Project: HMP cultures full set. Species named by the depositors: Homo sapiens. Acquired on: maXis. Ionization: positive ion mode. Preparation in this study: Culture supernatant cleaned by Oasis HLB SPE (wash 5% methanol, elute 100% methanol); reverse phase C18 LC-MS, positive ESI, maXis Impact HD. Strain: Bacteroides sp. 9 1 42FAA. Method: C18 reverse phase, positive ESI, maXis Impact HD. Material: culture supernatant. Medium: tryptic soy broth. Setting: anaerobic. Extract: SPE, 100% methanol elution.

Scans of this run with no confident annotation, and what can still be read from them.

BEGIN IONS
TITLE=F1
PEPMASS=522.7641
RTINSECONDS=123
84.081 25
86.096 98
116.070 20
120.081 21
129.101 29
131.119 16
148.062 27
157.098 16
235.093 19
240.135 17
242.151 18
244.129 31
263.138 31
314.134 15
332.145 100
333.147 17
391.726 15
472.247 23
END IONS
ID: Fragments with one fitting formula: 131.119 C6H15N2O+, 120.081 C8H10N+, 116.070 C5H10NO2+, 86.096 C5H12N+, 84.081 C5H10N+. Often a marker: 120.081 (phenylalanine immonium), 86.096 (leucine or isoleucine immonium), 84.081 (lysine or pipecolate immonium); isomers are possible.

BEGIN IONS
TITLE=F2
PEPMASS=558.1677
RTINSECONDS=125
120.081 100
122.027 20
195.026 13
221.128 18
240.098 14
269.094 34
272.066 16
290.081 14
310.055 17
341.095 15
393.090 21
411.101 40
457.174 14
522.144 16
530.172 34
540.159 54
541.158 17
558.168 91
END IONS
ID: Likely formula C22H31N5O8S2 ([M+H]+, ion C22H32N5O8S2+). Estimated probability 0.84.
Assigned peaks: 558.168 C22H32N5O8S2+ (precursor) | 540.159 C22H30N5O7S2+ loss of H2O | 530.172 C21H32N5O7S2+ loss of CO | 522.144 C22H28N5O6S2+ loss of 2 H2O | 457.174 C19H29N4O7S+ loss of C3H3NOS | 240.098 C10H14N3O4+ | 221.128 C12H17N2O2+ | 122.027 C3H8NO2S+ | 120.081 C8H10N+

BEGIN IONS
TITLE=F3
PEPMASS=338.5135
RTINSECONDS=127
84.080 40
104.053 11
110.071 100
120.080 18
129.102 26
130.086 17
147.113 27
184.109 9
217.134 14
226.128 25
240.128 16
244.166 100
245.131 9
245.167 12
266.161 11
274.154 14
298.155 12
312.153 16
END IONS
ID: Fragments with one fitting formula: 120.080 C8H10N+, 84.080 C5H10N+. Often a marker: 120.080 (phenylalanine immonium), 84.080 (lysine or pipecolate immonium); isomers are possible.

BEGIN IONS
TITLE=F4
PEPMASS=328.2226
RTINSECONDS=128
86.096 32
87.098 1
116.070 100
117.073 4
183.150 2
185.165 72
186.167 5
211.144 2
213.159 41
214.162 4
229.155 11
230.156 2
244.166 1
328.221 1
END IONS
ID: [M+H]+ of C16H29N3O4; a weak lead is Ile-Val-Pro, CCC(C)C(N)C(=O)NC(C(=O)N1CCCC1C(=O)O)C(C)C or something close to it. Class: Carboxylic acids and derivatives. Estimated probability 0.52.
Ranked candidates for C16H29N3O4 [M+H]+: 29% Val-Leu-Pro, CC(C)CC(NC(=O)C(N)C(C)C)C(=O)N1CCCC1C(=O)O | 14% Val-Ile-Pro, CCC(C)C(NC(=O)C(N)C(C)C)C(=O)N1CCCC1C(=O)O | 6% Ile-Val-Pro, CCC(C)C(N)C(=O)NC(C(=O)N1CCCC1C(=O)O)C(C)C | 5% Leu-Val-Pro, CC(C)CC(N)C(=O)NC(C(=O)N1CCCC1C(=O)O)C(C)C | 46% other
Assigned peaks: 328.221 C16H30N3O4+ (precursor) | 229.155 C11H21N2O3+ loss of C5H9NO | 213.159 C11H21N2O2+ loss of C5H9NO2 | 185.165 C10H21N2O+ loss of C6H9NO3 | 116.070 C5H10NO2+ | 86.096 C5H12N+

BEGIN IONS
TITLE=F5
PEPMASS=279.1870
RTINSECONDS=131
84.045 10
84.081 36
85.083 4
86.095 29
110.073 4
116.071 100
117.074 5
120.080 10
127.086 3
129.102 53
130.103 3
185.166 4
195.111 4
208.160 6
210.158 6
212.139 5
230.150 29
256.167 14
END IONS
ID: Tentative composition C19H23N2+. A better scan would help confirm this. Much of the strong signal is not assigned to this ion.

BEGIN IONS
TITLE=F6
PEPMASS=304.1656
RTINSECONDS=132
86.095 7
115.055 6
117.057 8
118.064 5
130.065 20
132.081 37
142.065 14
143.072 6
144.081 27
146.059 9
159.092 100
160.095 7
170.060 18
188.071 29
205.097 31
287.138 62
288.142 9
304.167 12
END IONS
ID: [M+H]+ of C16H21N3O3; a weak lead is tryptophylvaline, CC(C)C(NC(=O)C(N)Cc1c[nH]c2ccccc12)C(=O)O or something close to it. Class: Carboxylic acids and derivatives. Estimated probability 0.57.
Ranked candidates for C16H21N3O3 [M+H]+: 57% tryptophylvaline, CC(C)C(NC(=O)C(N)Cc1c[nH]c2ccccc12)C(=O)O | 11% Val-trp, CC(C)C(N)C(=O)NC(Cc1c[nH]c2ccccc12)C(=O)O | 32% other
Assigned peaks: 304.167 C16H22N3O3+ (precursor) | 287.138 C16H19N2O3+ loss of NH3 | 205.097 C11H13N2O2+ loss of C5H9NO | 188.071 C11H10NO2+ loss of C5H12N2O | 170.060 C11H8NO+ loss of C5H14N2O2 | 159.092 C10H11N2+ loss of C6H11NO3 | 146.059 C9H8NO+ loss of C7H14N2O2 | 144.081 C10H10N+ loss of C6H12N2O3 | 142.065 C10H8N+ loss of C6H14N2O3 | 132.081 C9H10N+ loss of C7H12N2O3 | 130.065 C9H8N+ loss of C7H14N2O3 | 118.064 C8H8N+ loss of C8H14N2O3 | 115.055 C9H7+ loss of C7H15N3O3 | 86.095 C5H12N+

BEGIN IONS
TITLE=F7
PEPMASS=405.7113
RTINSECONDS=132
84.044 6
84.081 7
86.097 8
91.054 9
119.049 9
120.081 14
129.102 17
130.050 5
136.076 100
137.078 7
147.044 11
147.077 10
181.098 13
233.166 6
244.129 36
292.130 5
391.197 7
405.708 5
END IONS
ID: Fragments with one fitting formula: 129.102 C6H13N2O+, 120.081 C8H10N+, 91.054 C7H7+, 86.097 C5H12N+, 84.081 C5H10N+, 84.044 C4H6NO+.

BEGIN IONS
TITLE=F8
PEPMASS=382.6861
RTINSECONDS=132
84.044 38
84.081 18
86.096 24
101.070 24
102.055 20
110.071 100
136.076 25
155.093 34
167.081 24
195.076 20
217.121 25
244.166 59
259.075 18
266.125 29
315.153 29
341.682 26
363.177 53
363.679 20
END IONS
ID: Fragments with one fitting formula: 136.076 C8H10NO+, 102.055 C4H8NO2+, 101.070 C4H9N2O+, 86.096 C5H12N+, 84.081 C5H10N+, 84.044 C4H6NO+. Often a marker: 136.076 (tyrosine immonium), 86.096 (leucine or isoleucine immonium), 84.081 (lysine or pipecolate immonium); isomers are possible.

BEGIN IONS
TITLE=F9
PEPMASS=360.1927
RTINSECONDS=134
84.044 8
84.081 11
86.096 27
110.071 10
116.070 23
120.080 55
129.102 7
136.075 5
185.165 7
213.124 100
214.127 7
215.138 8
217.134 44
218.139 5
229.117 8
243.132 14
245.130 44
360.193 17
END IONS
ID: [M+H]+ of C19H25N3O4; probably Phe-Pro-Pro, NC(Cc1ccccc1)C(=O)N1CCCC1C(=O)N1CCCC1C(=O)O or a near isomer. Class: Polypeptides. Estimated probability 0.72.
Ranked candidates for C19H25N3O4 [M+H]+: 72% Phe-Pro-Pro, NC(Cc1ccccc1)C(=O)N1CCCC1C(=O)N1CCCC1C(=O)O | 28% other
Assigned peaks: 360.193 C19H26N3O4+ (precursor) | 245.130 C14H17N2O2+ loss of C5H9NO2 | 243.132 C11H19N2O4+ loss of C8H7N | 229.117 C10H17N2O4+ loss of C9H9N | 217.134 C13H17N2O+ loss of C6H9NO3 | 215.138 C10H19N2O3+ loss of C9H7NO | 213.124 C10H17N2O3+ loss of C9H9NO | 185.165 C10H21N2O+ loss of C9H5NO3 | 136.075 C8H10NO+ | 129.102 C6H13N2O+ | 120.080 C8H10N+ | 116.070 C5H10NO2+ | 110.071 C5H8N3+ | 86.096 C5H12N+ | 84.081 C5H10N+ | 84.044 C4H6NO+

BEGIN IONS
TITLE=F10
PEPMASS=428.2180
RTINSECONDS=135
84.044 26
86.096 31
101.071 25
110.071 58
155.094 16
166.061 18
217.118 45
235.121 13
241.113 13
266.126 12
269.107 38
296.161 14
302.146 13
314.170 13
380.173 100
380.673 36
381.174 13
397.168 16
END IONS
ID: Fragments with one fitting formula: 101.071 C4H9N2O+, 86.096 C5H12N+, 84.044 C4H6NO+. Often a marker: 86.096 (leucine or isoleucine immonium), 84.044 (glutamate or glutamine fragment); isomers are possible.

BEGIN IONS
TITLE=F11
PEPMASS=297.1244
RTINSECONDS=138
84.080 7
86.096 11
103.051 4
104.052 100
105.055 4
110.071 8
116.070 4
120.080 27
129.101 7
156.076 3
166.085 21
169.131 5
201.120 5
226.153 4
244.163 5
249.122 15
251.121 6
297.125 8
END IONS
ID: [M+H]+ of C14H20N2O3S; a weak lead is H-Met-Phe-OH, CSCCC(N)C(=O)NC(Cc1ccccc1)C(=O)O or something close to it. Class: Carboxylic acids and derivatives. Estimated probability 0.68.
Ranked candidates for C14H20N2O3S [M+H]+: 68% H-Met-Phe-OH, CSCCC(N)C(=O)NC(Cc1ccccc1)C(=O)O | 32% other
Assigned peaks: 297.125 C14H21N2O3S+ (precursor) | 251.121 C13H19N2OS+ loss of CH2O2 | 249.122 C13H17N2O3+ loss of CH4S | 166.085 C9H12NO2+ loss of C5H9NOS | 129.101 C6H13N2O+ loss of C8H8O2S | 120.080 C8H10N+ loss of C6H11NO3S | 104.052 C4H10NS+ loss of C10H11NO3 | 86.096 C5H12N+ | 84.080 C5H10N+

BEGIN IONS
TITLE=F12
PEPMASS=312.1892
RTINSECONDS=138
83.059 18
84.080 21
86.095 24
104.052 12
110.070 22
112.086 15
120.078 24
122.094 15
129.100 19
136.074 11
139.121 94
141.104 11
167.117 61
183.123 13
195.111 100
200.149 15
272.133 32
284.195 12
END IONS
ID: Neutral losses: CO to 284.195. Fragments with one fitting formula: 86.095 C5H12N+, 84.080 C5H10N+. Often a marker: 86.095 (leucine or isoleucine immonium), 84.080 (lysine or pipecolate immonium); isomers are possible.

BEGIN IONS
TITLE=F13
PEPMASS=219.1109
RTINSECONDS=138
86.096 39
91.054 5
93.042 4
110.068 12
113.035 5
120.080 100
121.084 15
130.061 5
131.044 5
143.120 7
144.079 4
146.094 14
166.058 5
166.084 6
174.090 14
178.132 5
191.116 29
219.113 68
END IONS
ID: Likely formula C12H14N2O2 ([M+H]+, ion C12H15N2O2+). Class: Carboxylic acids and derivatives. A better scan would help confirm this. Estimated probability 0.86.
Ranked candidates for C12H14N2O2 [M+H]+: 23% Cyclo(L-Phe-Ala), CC1NC(=O)C(Cc2ccccc2)NC1=O | 3% CC(N)C1=NC(Cc2ccccc2)C(=O)O1 (in silico) | 74% other
Assigned peaks: 219.113 C12H15N2O2+ (precursor) | 191.116 C11H15N2O+ loss of CO | 174.090 C11H12NO+ loss of CH3NO | 166.084 C9H12NO2+ loss of C3H3N | 120.080 C8H10N+ loss of C4H5NO2 | 113.035 C4H5N2O2+ loss of C8H10 | 91.054 C7H7+ loss of C5H8N2O2

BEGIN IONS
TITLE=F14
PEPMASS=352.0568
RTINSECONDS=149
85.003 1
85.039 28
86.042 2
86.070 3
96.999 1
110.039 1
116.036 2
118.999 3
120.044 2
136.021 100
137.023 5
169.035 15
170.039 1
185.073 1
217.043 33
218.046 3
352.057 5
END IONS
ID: Tentative composition C18H14N3OS2+. Estimated probability 0.71.
Assigned peaks: 352.057 C18H14N3OS2+ (precursor) | 217.043 C11H9N2OS+ loss of C7H5NS | 136.021 C7H6NS+ | 85.039 C3H5N2O+

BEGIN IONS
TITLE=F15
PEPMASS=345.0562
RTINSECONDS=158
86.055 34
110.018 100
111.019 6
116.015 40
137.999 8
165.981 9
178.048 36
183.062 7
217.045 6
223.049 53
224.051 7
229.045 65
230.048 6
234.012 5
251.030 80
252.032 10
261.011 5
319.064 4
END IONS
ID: Ranked ion formulas (unconfirmed): C13H17N2O5S2+ (score 0.12, explains 91%).

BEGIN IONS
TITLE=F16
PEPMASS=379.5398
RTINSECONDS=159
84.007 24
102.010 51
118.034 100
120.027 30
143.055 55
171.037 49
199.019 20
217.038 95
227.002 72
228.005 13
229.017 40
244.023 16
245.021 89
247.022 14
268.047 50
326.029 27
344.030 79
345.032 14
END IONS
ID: Fragments with one fitting formula: 84.007 C3H2NO2+.

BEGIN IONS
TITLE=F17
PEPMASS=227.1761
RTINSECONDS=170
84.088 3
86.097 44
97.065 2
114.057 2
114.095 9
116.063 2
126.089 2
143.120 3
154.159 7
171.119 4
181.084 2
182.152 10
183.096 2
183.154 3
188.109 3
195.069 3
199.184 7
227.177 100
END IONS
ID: Fragments with one fitting formula: 154.159 C10H20N+, 86.097 C5H12N+. Often a marker: 86.097 (leucine or isoleucine immonium); isomers are possible. Ranked ion formulas (unconfirmed): C12H23N2O2+ (score 0.26, explains 37%).

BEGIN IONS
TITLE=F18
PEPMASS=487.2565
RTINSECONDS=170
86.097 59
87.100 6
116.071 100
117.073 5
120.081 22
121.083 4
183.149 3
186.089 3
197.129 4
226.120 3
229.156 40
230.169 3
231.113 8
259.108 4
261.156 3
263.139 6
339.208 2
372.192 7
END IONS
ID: Likely formula C25H34N4O6 ([M+H]+, ion C25H35N4O6+). Estimated probability 0.90.
Ranked candidates for C25H34N4O6 [M+H]+: 9% CC(C)CC(NC(=O)C(Cc1ccccc1)NC(=O)C1CCC(=O)N1)C(=O)N1CCCC1C(=O)O (in silico) | 5% CCC(C)C(NC(=O)C(Cc1ccccc1)NC(=O)C1CCC(=O)N1)C(=O)N1CCCC1C(=O)O (in silico) | 86% other
Assigned peaks: 372.192 C20H26N3O4+ loss of C5H9NO2 | 263.139 C14H19N2O3+ | 231.113 C13H15N2O2+ | 229.156 C14H19N3+• | 120.081 C8H10N+ | 116.071 C5H10NO2+ | 86.097 C5H12N+

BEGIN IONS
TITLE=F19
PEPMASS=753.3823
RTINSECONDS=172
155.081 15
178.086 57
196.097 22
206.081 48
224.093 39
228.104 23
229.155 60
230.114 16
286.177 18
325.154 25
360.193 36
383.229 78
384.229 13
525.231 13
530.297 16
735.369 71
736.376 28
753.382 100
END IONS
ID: Tentative composition C38H53N6O10+. This spectrum alone may not be enough to confirm it. Estimated probability 0.63.
Assigned peaks: 753.382 C38H53N6O10+ (precursor) | 736.376 C38H52N6O9+• | 735.369 C38H51N6O9+ loss of H2O | 325.154 C19H21N2O3+ | 229.155 C11H21N2O3+ | 224.093 C12H10N5+ | 206.081 C11H12NO3+ | 196.097 C10H14NO3+ | 178.086 C10H12NO2+ | 155.081 C7H11N2O2+

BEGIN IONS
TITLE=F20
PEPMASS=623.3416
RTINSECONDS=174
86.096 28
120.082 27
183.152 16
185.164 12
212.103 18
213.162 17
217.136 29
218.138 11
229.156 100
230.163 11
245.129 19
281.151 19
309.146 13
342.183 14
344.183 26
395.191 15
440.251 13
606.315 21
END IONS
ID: Tentative composition C29H47N6O9+. Estimated probability 0.71.
Assigned peaks: 606.315 C29H44N5O9+ loss of NH3 | 395.191 C18H27N4O6+ | 344.183 C20H26NO4+ | 342.183 C24H24NO+ | 245.129 C14H17N2O2+ | 230.163 C14H20N3+ | 229.156 C11H21N2O3+ | 213.162 C16H21+ | 212.103 C9H14N3O3+ | 185.164 C10H21N2O+ | 86.096 C5H12N+

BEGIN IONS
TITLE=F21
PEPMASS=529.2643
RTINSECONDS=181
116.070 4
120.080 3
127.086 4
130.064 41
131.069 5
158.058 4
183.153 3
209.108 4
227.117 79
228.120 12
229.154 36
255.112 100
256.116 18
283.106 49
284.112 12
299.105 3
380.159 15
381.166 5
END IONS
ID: Tentative composition C27H37N4O7+. Another ion of the same compound would help confirm this. Estimated probability 0.86.
Assigned peaks: 380.159 C21H22N3O4+ loss of C6H15NO3 | 283.106 C16H15N2O3+ | 255.112 C15H15N2O2+ | 229.154 C11H21N2O3+ | 227.117 C14H15N2O+ | 130.064 C9H8N+ | 127.086 C6H11N2O+ | 116.070 C5H10NO2+

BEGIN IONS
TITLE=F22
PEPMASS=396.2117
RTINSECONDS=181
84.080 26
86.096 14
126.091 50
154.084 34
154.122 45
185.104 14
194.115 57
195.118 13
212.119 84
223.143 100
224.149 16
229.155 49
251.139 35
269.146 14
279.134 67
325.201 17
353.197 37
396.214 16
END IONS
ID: Likely formula C19H29N3O6 ([M+H]+, ion C19H30N3O6+). A better scan would help confirm this. Estimated probability 0.71.
Assigned peaks: 396.214 C19H30N3O6+ (precursor) | 325.201 C18H29O5+ loss of CHN3O | 279.134 C14H19N2O4+ loss of C5H11NO2 | 251.139 C13H19N2O3+ loss of C6H11NO3 | 229.155 C11H21N2O3+ loss of C8H9NO3 | 223.143 C12H19N2O2+ loss of C7H11NO4 | 212.119 C13H14N3+ loss of C6H16O6 | 154.122 C9H16NO+ | 126.091 C7H12NO+ | 86.096 C5H12N+ | 84.080 C5H10N+

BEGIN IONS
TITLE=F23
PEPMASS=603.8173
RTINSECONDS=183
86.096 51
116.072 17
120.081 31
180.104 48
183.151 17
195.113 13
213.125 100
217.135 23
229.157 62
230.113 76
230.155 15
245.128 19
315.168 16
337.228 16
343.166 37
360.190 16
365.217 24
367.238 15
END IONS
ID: Fragments with one fitting formula: 120.081 C8H10N+, 86.096 C5H12N+. Often a marker: 120.081 (phenylalanine immonium), 86.096 (leucine or isoleucine immonium); isomers are possible.

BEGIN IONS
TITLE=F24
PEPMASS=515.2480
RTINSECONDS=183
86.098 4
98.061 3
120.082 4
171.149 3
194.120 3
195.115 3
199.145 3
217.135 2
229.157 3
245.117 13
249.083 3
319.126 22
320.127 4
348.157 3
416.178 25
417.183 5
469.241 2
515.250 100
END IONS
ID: Likely formula C24H36N4O7 ([M+Na]+, ion C24H36N4NaO7+). Another ion of the same compound would help confirm this. Estimated probability 0.81.
Assigned peaks: 515.250 C24H36N4NaO7+ (precursor) | 469.241 C23H34N4NaO5+ loss of CH2O2 | 245.117 C15H17O3+ | 171.149 C9H19N2O+ | 120.082 C8H10N+ | 98.061 C5H8NO+

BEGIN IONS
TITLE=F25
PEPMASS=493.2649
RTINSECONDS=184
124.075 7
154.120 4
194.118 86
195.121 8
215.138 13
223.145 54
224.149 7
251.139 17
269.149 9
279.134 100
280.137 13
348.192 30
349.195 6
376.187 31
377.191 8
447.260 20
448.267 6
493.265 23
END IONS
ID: Likely formula C24H36N4O7 ([M+H]+, ion C24H37N4O7+). Estimated probability 0.87.
Assigned peaks: 493.265 C24H37N4O7+ (precursor) | 447.260 C23H35N4O5+ loss of CH2O2 | 376.187 C19H26N3O5+ loss of C5H11NO2 | 348.192 C18H26N3O4+ loss of C6H11NO3 | 279.134 C14H19N2O4+ | 269.149 C13H21N2O4+ | 251.139 C13H19N2O3+ | 223.145 C12H19N2O2+ | 215.138 C10H19N2O3+ | 194.118 C11H16NO2+ | 124.075 C7H10NO+
